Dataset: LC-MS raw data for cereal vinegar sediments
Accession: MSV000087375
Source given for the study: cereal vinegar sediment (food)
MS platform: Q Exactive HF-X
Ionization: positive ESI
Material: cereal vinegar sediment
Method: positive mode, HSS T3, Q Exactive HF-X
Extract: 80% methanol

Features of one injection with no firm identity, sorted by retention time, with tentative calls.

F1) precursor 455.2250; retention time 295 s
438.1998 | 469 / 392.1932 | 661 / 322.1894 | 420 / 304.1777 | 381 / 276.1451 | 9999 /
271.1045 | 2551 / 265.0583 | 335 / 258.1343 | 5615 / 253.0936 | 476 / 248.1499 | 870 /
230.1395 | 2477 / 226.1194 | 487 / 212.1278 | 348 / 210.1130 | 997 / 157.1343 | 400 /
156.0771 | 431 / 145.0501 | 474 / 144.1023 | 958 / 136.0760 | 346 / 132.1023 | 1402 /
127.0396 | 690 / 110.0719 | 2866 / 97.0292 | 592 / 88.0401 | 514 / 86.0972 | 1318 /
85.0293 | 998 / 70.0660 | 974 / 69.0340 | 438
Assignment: Best ion formula, uncertain: C19H31N6O7+. Confidence 0.54.

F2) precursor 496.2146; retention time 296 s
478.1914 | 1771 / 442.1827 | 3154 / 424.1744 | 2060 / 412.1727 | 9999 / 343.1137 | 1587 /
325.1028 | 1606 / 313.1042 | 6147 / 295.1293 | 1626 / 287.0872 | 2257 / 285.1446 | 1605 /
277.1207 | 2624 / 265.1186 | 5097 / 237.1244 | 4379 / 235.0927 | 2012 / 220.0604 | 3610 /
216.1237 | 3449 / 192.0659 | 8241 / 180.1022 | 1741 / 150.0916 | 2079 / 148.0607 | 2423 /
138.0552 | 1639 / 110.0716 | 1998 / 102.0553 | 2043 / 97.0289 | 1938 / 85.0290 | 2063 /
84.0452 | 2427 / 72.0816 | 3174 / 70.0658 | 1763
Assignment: Low-mass fragments fit 150.0916 C9H12NO+, 110.0716 C5H8N3+, 102.0553 C4H8NO2+, 97.0289 C5H5O2+, 85.0290 C4H5O2+, 84.0452 C4H6NO+, 72.0816 C4H10N+, 70.0658 C4H8N+. No formula scored well. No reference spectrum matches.

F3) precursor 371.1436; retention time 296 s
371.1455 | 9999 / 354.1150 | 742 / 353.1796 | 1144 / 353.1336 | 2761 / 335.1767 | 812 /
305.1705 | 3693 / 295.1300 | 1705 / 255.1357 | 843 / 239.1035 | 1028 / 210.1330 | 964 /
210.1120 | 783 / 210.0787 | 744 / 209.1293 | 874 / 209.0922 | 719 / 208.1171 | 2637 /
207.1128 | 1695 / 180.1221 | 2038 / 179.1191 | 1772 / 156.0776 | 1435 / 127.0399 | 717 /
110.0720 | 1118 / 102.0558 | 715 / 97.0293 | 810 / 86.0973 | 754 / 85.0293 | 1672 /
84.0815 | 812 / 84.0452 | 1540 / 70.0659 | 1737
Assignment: Neutral losses: H2O to 353.1336, C5H8O4 to 239.1035, C6H10O5 to 209.0922. Low-mass fragments fit 156.0776 C6H10N3O2+, 110.0720 C5H8N3+, 97.0293 C5H5O2+, 86.0973 C5H12N+, 85.0293 C4H5O2+, 84.0815 C5H10N+, 84.0452 C4H6NO+, 70.0659 C4H8N+. No formula scored well. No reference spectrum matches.

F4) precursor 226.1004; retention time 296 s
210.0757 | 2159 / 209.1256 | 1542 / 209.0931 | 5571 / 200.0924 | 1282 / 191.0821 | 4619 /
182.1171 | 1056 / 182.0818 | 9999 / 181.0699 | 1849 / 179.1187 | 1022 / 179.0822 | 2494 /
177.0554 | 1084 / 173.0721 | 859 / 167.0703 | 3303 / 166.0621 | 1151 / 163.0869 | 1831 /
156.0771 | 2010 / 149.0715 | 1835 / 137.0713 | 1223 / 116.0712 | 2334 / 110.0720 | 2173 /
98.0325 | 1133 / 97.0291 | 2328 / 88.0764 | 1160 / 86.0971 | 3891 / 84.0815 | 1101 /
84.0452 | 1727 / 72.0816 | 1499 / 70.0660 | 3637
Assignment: Low-mass fragments fit 163.0869 C9H11N2O+, 137.0713 C7H9N2O+, 110.0720 C5H8N3+, 88.0764 C4H10NO+, 86.0971 C5H12N+, 84.0815 C5H10N+, 84.0452 C4H6NO+. No formula scored well. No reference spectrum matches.

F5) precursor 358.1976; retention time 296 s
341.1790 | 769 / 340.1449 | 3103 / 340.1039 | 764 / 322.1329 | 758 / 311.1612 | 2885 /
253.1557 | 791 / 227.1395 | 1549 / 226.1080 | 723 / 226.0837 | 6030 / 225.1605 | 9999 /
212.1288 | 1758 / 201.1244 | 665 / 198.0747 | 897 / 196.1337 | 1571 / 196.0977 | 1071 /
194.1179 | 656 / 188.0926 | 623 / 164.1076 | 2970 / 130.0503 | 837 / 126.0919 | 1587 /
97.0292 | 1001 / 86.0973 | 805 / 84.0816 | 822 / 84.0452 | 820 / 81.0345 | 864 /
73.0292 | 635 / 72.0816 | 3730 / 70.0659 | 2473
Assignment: Low-mass fragments fit 164.1076 C10H14NO+, 130.0503 C5H8NO3+, 126.0919 C7H12NO+, 97.0292 C5H5O2+, 84.0816 C5H10N+, 84.0452 C4H6NO+, 72.0816 C4H10N+, 70.0659 C4H8N+. No formula scored well. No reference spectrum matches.

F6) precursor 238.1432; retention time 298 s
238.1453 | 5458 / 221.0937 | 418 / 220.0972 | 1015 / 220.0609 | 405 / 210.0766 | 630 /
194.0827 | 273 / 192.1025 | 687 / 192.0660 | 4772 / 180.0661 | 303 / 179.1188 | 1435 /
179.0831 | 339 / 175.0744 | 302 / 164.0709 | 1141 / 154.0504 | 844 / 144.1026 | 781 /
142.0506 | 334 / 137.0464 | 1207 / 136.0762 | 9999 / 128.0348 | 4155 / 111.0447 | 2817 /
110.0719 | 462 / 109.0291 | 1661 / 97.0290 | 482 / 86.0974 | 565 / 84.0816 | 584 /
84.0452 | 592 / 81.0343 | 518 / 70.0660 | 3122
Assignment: Low-mass fragments fit 154.0504 C7H8NO3+, 144.1026 C7H14NO2+, 137.0464 C5H5N4O+, 136.0762 C8H10NO+, 128.0348 C5H6NO3+, 111.0447 C6H7O2+, 109.0291 C6H5O2+, 84.0452 C4H6NO+. No formula scored well. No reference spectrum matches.

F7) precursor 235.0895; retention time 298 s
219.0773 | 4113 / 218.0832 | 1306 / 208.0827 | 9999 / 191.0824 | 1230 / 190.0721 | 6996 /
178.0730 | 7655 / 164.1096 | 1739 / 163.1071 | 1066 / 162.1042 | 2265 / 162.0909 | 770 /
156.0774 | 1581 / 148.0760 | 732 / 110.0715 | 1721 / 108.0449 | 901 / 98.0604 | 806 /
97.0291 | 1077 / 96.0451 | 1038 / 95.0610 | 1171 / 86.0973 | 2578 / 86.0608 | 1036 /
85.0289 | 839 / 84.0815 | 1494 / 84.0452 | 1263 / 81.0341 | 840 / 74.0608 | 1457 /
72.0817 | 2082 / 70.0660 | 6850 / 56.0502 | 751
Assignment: Low-mass fragments fit 108.0449 C6H6NO+, 98.0604 C5H8NO+, 96.0451 C5H6NO+, 95.0610 C5H7N2+, 84.0815 C5H10N+, 84.0452 C4H6NO+, 81.0341 C5H5O+, 74.0608 C3H8NO+. No formula scored well. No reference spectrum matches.

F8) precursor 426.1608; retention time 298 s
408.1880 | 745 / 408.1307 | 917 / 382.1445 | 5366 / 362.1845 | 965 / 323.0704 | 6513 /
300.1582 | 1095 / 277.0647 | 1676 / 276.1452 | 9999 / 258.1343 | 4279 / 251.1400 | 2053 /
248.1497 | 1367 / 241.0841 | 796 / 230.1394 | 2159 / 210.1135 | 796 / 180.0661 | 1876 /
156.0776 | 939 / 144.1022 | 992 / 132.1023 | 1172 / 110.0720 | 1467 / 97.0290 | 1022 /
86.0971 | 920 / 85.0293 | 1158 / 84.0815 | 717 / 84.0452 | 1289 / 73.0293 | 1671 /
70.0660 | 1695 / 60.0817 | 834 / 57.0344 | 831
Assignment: Best ion formula, uncertain: C16H28NO12+. Confidence 0.72.

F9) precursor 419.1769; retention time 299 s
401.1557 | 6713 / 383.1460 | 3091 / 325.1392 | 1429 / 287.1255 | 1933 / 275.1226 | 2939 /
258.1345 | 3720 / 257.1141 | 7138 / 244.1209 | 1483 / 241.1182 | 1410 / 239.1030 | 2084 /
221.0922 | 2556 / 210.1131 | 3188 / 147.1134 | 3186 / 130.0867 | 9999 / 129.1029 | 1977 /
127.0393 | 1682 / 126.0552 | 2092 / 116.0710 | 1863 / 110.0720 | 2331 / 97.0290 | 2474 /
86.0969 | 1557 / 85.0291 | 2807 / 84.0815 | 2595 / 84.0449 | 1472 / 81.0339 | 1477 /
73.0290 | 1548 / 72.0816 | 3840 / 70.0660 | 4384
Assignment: Low-mass fragments fit 147.1134 C6H15N2O2+, 130.0867 C6H12NO2+, 126.0552 C6H8NO2+, 110.0720 C5H8N3+, 97.0290 C5H5O2+, 85.0291 C4H5O2+, 84.0815 C5H10N+, 72.0816 C4H10N+. No formula scored well. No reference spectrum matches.

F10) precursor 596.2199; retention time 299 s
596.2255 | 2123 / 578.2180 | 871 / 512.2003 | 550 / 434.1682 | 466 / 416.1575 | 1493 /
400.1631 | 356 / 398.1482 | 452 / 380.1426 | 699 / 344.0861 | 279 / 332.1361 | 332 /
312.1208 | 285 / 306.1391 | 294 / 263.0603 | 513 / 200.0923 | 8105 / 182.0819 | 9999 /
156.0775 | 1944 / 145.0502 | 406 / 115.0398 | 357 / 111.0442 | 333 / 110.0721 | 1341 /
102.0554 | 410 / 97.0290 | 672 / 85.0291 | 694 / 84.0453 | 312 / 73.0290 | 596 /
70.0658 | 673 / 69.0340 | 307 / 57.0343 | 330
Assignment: Neutral losses: C6H12O6 to 416.1575. Low-mass fragments fit 156.0775 C6H10N3O2+, 110.0721 C5H8N3+, 97.0290 C5H5O2+, 85.0291 C4H5O2+, 73.0290 C3H5O2+, 70.0658 C4H8N+. No formula scored well. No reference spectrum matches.

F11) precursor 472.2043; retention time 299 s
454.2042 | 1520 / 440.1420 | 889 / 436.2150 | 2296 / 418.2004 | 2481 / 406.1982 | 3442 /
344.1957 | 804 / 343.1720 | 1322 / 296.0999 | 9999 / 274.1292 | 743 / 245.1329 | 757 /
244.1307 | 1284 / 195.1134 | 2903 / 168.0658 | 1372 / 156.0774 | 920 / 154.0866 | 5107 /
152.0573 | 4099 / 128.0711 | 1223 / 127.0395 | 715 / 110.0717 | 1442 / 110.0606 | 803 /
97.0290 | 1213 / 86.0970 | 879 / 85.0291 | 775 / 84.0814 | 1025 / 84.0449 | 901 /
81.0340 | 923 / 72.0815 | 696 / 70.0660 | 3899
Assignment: Low-mass fragments fit 168.0658 C8H10NO3+, 156.0774 C6H10N3O2+, 154.0866 C8H12NO2+, 128.0711 C6H10NO2+, 110.0717 C5H8N3+, 97.0290 C5H5O2+, 84.0814 C5H10N+, 81.0340 C5H5O+. No formula scored well. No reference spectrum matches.

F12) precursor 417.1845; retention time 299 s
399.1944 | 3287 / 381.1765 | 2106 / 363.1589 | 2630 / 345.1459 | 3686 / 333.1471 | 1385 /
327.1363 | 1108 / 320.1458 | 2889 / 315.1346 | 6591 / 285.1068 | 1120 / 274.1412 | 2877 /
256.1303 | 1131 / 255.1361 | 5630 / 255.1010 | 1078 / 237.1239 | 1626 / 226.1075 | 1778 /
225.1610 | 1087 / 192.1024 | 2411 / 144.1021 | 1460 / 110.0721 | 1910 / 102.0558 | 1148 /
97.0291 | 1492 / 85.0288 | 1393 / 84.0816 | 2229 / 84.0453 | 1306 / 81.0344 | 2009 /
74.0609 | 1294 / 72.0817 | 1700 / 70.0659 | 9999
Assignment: Low-mass fragments fit 144.1021 C7H14NO2+, 110.0721 C5H8N3+, 102.0558 C4H8NO2+, 97.0291 C5H5O2+, 85.0288 C4H5O2+, 84.0816 C5H10N+, 70.0659 C4H8N+. No formula scored well. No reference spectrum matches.

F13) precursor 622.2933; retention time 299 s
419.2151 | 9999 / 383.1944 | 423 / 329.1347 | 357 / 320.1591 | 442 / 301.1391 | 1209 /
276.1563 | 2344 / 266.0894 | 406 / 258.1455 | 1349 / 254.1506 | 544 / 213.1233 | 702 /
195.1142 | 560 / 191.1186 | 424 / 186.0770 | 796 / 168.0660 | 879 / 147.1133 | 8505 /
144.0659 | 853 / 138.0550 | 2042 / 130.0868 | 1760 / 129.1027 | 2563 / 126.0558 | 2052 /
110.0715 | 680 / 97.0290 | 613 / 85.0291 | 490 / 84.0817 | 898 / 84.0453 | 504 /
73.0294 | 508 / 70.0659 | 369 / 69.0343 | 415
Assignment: Neutral losses: C8H13NO5 to 419.2151. Fragment formulas: 147.1133 C6H15N2O2+, 129.1027 C6H13N2O+. [M+H]+ of C25H43N5O13; a weak lead is CC(=O)NC1C(O)OC(CO)C(O)C1OC(C)C(=O)NC(C)C(=O)NC(CCC(=O)NC(CCCCN)C(=O)O)C(=O)O or something close to it. Confidence 0.52.
Structure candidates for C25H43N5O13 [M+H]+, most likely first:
  CC(=O)NC1C(O)OC(CO)C(O)C1OC(C)C(=O)NC(C)C(=O)NC(CCC(=O)NC(CCCCN)C(=O)O)C(=O)O: 0.16
  not listed: 0.84

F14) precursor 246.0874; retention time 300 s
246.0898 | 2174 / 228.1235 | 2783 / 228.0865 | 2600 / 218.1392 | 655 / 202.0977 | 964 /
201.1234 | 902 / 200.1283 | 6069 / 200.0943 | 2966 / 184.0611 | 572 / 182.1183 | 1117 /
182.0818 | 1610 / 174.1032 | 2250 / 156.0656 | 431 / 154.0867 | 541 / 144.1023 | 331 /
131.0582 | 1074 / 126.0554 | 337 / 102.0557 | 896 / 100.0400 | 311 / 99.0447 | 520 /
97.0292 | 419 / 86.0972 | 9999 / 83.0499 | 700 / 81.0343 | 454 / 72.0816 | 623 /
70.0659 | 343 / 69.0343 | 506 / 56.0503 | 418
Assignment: Low-mass fragments fit 174.1032 C10H12N3+, 154.0867 C8H12NO2+, 102.0557 C4H8NO2+, 99.0447 C5H7O2+, 83.0499 C5H7O+, 72.0816 C4H10N+, 69.0343 C4H5O+. No formula scored well. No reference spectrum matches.

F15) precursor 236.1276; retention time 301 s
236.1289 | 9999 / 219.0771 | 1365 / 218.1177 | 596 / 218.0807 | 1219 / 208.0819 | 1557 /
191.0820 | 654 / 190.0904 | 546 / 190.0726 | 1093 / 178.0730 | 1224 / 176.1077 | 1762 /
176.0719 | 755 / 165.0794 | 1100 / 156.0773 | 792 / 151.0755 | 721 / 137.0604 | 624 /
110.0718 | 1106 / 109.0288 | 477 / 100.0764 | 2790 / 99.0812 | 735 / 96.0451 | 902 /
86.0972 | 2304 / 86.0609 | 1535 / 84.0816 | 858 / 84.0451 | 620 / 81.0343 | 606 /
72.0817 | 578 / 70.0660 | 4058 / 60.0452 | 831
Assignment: Neutral losses: H2O to 218.1177, C2H4O2 to 176.1077. Best ion formula, uncertain: C13H18NO3+. Confidence 0.82.

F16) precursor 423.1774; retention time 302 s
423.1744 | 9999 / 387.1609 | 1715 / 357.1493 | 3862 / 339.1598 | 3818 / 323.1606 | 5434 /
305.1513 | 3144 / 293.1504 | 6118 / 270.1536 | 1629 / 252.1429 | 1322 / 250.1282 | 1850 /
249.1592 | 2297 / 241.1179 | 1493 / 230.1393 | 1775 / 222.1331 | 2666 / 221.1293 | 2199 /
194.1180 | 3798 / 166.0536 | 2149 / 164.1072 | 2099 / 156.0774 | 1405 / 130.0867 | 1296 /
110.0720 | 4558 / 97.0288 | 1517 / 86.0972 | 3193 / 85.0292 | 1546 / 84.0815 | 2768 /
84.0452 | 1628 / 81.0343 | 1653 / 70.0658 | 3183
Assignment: Low-mass fragments fit 164.1072 C10H14NO+, 110.0720 C5H8N3+, 86.0972 C5H12N+, 85.0292 C4H5O2+, 84.0815 C5H10N+, 84.0452 C4H6NO+, 81.0343 C5H5O+, 70.0658 C4H8N+. Ranked ion formulas (unconfirmed): C21H23N6O4+ (83% of fragment height). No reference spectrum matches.

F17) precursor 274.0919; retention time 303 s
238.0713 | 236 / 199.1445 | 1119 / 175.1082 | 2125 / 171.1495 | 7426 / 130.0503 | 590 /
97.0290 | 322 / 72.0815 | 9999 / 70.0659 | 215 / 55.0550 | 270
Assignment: Best ion formula, uncertain: C11H16NO7+. A better scan would help confirm this. Much of the strong signal is not assigned to this ion.

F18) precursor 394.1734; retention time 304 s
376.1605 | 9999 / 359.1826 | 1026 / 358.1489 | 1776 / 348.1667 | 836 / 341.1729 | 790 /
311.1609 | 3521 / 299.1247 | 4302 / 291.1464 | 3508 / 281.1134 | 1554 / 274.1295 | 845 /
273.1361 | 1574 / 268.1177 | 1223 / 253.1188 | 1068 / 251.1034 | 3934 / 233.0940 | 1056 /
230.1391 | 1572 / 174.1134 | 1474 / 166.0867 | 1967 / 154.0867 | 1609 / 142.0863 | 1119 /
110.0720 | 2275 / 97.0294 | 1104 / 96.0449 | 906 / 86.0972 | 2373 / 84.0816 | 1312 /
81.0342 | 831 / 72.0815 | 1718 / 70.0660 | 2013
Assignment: Low-mass fragments fit 174.1134 C8H16NO3+, 154.0867 C8H12NO2+, 142.0863 C7H12NO2+, 110.0720 C5H8N3+, 96.0449 C5H6NO+, 86.0972 C5H12N+, 84.0816 C5H10N+, 72.0815 C4H10N+. No formula scored well. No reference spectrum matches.

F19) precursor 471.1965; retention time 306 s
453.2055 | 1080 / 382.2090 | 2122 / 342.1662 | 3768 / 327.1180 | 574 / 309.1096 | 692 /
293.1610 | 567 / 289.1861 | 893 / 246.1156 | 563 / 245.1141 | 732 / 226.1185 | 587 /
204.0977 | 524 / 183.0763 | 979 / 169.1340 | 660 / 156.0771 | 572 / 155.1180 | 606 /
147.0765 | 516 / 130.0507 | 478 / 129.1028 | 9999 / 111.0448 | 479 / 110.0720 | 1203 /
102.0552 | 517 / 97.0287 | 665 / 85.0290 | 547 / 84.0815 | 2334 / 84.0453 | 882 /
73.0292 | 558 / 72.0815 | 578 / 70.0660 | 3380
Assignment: Low-mass fragments fit 169.1340 C9H17N2O+, 156.0771 C6H10N3O2+, 129.1028 C6H13N2O+, 110.0720 C5H8N3+, 97.0287 C5H5O2+, 84.0815 C5H10N+, 73.0292 C3H5O2+, 72.0815 C4H10N+. No formula scored well. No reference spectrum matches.
